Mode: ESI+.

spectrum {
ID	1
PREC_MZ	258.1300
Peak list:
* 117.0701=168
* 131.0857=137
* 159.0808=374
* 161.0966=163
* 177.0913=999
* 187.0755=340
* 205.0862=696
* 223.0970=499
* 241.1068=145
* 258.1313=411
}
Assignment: Fragments with one fitting formula: 131.0857 C10H11+, 117.0701 C9H9+. RT 3.8 min.

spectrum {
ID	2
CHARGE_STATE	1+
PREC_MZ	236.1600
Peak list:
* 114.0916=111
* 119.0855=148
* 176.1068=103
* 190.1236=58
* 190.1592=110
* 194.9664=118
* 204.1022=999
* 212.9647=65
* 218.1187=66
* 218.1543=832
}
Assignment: Fragments with one fitting formula: 114.0916 C6H12NO+. RT 3.8 min.

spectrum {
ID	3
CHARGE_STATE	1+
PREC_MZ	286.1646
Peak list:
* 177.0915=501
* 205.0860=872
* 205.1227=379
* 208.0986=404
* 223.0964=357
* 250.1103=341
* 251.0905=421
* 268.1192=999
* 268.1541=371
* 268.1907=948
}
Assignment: Ion formula probably C14H24NO5+. A better scan would help confirm this. RT 3.8 min.
Assigned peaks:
- 177.0915 = C11H13O2+
- 205.0860 = C12H13O3+ (C2H11NO2 lost)
- 205.1227 = C13H17O2+ (CH7NO3 lost)
- 223.0964 = C12H15O4+ (C2H9NO lost)
- 268.1541 = C14H22NO4+ (H2O lost)

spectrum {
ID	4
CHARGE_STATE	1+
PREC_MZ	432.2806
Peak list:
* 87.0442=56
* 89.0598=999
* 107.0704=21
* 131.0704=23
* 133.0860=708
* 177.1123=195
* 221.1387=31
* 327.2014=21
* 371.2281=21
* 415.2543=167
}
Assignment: Likely Nonaethylene glycol, OCCOCCOCCOCCOCCOCCOCCOCCOCCO (C18H38O10, [M+NH4]+). Class: Organooxygen compounds. RT 3.8 min.
Assigned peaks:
- 87.0442 = C4H7O2+
- 89.0598 = C4H9O2+ from *CCOCCO
- 133.0860 = C6H13O3+ from *CCOCCOCCO
- 177.1123 = C8H17O4+ from *CCOCCOCCOCCO
- 415.2543 = C18H39O10+ (NH3 lost)
Chance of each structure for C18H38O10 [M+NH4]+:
- Nonaethylene glycol, OCCOCCOCCOCCOCCOCCOCCOCCOCCO: 88%
- not listed: 12%

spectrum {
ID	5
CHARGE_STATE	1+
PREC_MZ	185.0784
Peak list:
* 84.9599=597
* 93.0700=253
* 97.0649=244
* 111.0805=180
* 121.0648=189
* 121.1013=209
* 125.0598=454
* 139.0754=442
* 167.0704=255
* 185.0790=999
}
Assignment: Composition C7H14NaO4+; not identified further. This ion alone may not settle the call. RT 3.8 min.

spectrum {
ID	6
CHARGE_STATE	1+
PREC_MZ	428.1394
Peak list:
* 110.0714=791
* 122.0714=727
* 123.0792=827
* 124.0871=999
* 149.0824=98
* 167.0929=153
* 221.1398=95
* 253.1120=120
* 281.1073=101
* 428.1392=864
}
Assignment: Formula candidates: C20H22N5O4S+ (score 0.24, explains 96%). Fragments with one fitting formula: 167.0929 C7H11N4O+, 149.0824 C7H9N4+, 124.0871 C6H10N3+, 122.0714 C6H8N3+, 110.0714 C5H8N3+. Often a marker: 110.0714 (histidine immonium); isomers are possible. RT 3.9 min.

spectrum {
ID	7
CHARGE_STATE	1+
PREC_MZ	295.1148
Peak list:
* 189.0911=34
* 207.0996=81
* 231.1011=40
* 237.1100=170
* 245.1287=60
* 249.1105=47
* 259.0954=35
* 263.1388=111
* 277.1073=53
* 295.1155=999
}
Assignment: Ion formula probably C13H20NaO6+. A better scan would help confirm this. RT 3.9 min.
Assigned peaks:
- 189.0911 = C12H13O2+
- 207.0996 = C10H16NaO3+ (C3H4O3 lost)
- 237.1100 = C11H18NaO4+ (C2H2O2 lost)
- 249.1105 = C12H18NaO4+ (CH2O2 lost)
- 295.1155 = C13H20NaO6+ precursor

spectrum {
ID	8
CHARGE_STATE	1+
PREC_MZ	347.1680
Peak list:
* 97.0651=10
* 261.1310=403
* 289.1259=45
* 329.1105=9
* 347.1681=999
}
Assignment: Ion C14H28NaO8+, likely [M+Na]+ of C14H28O8; structure open. This ion alone may not settle the call. RT 3.8 min.
Assigned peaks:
- 261.1310 = C10H22NaO6+ (C4H6O2 lost)
- 289.1259 = C11H22NaO7+ (C3H6O lost)
- 347.1681 = C14H28NaO8+ precursor

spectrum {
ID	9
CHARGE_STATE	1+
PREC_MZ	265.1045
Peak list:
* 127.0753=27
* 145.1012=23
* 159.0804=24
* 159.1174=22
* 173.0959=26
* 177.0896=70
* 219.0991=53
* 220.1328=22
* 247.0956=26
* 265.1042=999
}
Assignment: Ion C12H18NaO5+, likely [M+Na]+ of C12H18O5; structure open. RT 4.0 min.
Assigned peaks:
- 127.0753 = C7H11O2+
- 145.1012 = C11H13+
- 159.0804 = C11H11O+
- 173.0959 = C12H13O+ (H5NaO4 lost)
- 177.0896 = C9H14NaO2+ (C3H4O3 lost)
- 219.0991 = C11H16NaO3+ (CH2O2 lost)
- 265.1042 = C12H18NaO5+ precursor

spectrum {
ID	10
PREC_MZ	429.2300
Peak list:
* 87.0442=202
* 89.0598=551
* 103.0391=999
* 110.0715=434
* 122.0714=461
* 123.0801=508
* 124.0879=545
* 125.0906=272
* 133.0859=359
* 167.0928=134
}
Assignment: Fragments with one fitting formula: 167.0928 C7H11N4O+, 133.0859 C6H13O3+, 122.0714 C6H8N3+, 110.0715 C5H8N3+, 103.0391 C4H7O3+, 89.0598 C4H9O2+, 87.0442 C4H7O2+. Often a marker: 133.0859 (polyethylene glycol unit), 110.0715 (histidine immonium), 89.0598 (polyethylene glycol unit); isomers are possible. RT 3.9 min.

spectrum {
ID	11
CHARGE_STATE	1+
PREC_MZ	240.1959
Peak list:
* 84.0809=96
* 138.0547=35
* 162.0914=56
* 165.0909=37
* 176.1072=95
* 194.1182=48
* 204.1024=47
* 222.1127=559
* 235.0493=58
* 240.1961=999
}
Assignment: Fragments with one fitting formula: 84.0809 C5H10N+. Often a marker: 84.0809 (lysine or pipecolate immonium); isomers are possible. RT 4.0 min.

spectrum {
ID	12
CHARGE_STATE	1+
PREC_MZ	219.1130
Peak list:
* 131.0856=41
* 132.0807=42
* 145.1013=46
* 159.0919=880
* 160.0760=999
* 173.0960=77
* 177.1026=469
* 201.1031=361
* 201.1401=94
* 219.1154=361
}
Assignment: [M+H]+ of C12H14N2O2; a weak lead is N-Acetylserotonin, CC(=O)NCCc1c[nH]c2ccc(O)cc12 or something close to it. Class: Indoles and derivatives. RT 3.9 min.
Assigned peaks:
- 131.0856 = C10H11+ (C2H4N2O2 lost)
- 132.0807 = C9H10N+ (C3H5NO2 lost)
- 145.1013 = C11H13+ (CH2N2O2 lost)
- 159.0919 = C10H11N2+ (C2H4O2 lost)
- 160.0760 = C10H10NO+ (C2H5NO lost)
- 177.1026 = C10H13N2O+ (C2H2O lost)
- 201.1031 = C12H13N2O+ (H2O lost)
- 219.1154 = C12H15N2O2+ precursor
Chance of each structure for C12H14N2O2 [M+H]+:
- N-Acetylserotonin, CC(=O)NCCc1c[nH]c2ccc(O)cc12: 10%
- N-[2-(2-oxo-1,3-dihydroindol-3-yl)ethyl]acetamide, CC(=O)NCCC1C(=O)Nc2ccccc21: 9%
- 1-acetyl-1,2,3,3a,8,8ahexahydropyrrolo[2,3-b]indol-3a-ol, CC(=O)N1CCC2(O)c3ccccc3NC12: 4%
- not listed: 77%

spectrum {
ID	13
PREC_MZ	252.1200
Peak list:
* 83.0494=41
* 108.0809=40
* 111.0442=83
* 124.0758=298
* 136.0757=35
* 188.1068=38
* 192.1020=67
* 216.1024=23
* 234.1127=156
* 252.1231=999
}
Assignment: Fragments with one fitting formula: 124.0758 C7H10NO+, 111.0442 C6H7O2+, 108.0809 C7H10N+, 83.0494 C5H7O+. RT 4.0 min.

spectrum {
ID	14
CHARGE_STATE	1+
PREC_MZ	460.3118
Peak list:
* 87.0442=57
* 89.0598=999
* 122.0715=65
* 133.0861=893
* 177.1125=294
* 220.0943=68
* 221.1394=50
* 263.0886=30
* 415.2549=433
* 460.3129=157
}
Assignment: Tentatively PEG-10EO, CCOCCOCCOCCOCCOCCOCCOCCOCCOCCO (C20H42O10, [M+NH4]+). Class: Organooxygen compounds. RT 3.8 min.
Assigned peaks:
- 87.0442 = C4H7O2+
- 89.0598 = C4H9O2+
- 133.0861 = C6H13O3+
- 177.1125 = C8H17O4+
- 221.1394 = C10H21O5+
- 415.2549 = C18H39O10+ (C2H7N lost)
- 460.3129 = C20H46NO10+ precursor
Chance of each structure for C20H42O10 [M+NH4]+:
- PEG-10EO, CCOCCOCCOCCOCCOCCOCCOCCOCCOCCO: 54%
- not listed: 46%

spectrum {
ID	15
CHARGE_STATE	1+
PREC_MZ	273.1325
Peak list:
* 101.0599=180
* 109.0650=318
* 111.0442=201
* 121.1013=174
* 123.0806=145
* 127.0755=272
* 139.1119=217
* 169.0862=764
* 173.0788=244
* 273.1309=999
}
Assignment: Formula candidates: C13H21O6+ (score 0.68, explains 87%). Top candidate: [M+H]+ of C13H20O6. Assuming C13H21O6+: peaks explained: 169.0862 C9H13O3+, 139.1119 C9H15O+, 127.0755 C7H11O2+, 123.0806 C8H11O+, 121.1013 C9H13+, 111.0442 C6H7O2+, 109.0650 C7H9O+, 101.0599 C5H9O2+. Precursor loses C6H10O4 to 127.0755. RT 3.8 min.

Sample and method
Sample origin: Pseudo-nitzschia multiseries
Instrument: Q-Exactive
Preparation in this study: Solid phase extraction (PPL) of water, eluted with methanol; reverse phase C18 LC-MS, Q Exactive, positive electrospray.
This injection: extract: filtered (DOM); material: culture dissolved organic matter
Title: Pseudonitzschia Metabolomes
Accession: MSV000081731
